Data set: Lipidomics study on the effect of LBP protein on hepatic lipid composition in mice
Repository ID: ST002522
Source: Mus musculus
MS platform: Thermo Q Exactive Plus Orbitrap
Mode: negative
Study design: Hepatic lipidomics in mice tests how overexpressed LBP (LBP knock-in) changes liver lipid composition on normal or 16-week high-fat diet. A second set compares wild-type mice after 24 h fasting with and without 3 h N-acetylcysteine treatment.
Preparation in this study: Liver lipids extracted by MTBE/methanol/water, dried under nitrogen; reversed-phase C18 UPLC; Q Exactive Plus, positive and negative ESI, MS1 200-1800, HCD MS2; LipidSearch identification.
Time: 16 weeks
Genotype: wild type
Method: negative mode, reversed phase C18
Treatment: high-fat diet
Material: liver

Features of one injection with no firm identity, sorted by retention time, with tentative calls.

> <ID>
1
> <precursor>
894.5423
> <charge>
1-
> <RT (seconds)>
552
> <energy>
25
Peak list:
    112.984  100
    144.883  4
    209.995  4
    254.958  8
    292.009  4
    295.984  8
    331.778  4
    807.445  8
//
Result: Best ion formula, uncertain: C46H82NNaO12P-. This ion alone may not settle the call. (p = 0.54).
Peaks:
  m/z 112.984 C2H2NaO4-
  m/z 209.995 C8H5NO4P-

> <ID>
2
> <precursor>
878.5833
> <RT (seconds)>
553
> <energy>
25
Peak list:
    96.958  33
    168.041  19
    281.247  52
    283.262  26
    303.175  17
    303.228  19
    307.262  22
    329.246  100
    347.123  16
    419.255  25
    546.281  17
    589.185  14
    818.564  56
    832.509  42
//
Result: Likely formula C48H84NO8P ([M+HCOO]-, ion C49H85NO10P-). Likely class: Glycerophospholipids. This scan alone may not settle the call. (p = 0.90) The spectrum may be mixed.
Peaks:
  m/z 168.041 C4H11NO4P-
  m/z 281.247 C18H33O2-
  m/z 283.262 C18H35O2-
  m/z 307.262 C20H35O2-
  m/z 329.246 C22H33O2-
  m/z 347.123 C15H24O7P-
  m/z 546.281 C26H45NO9P-
  m/z 818.564 C47H81NO8P- (loss of C2H4O2)

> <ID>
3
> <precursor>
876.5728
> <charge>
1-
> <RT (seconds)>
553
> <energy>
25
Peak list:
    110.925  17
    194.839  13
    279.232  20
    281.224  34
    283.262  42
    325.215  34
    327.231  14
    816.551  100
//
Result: Tentatively the lipid PC 40:7 (C48H82NO8P, [M+HCOO]-). (p = 0.55).
Peaks:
  m/z 283.262 C18H35O2-
  m/z 325.215 C22H29O2-
  m/z 327.231 C22H31O2-
  m/z 816.551 C47H79NO8P- (loss of C2H4O2)
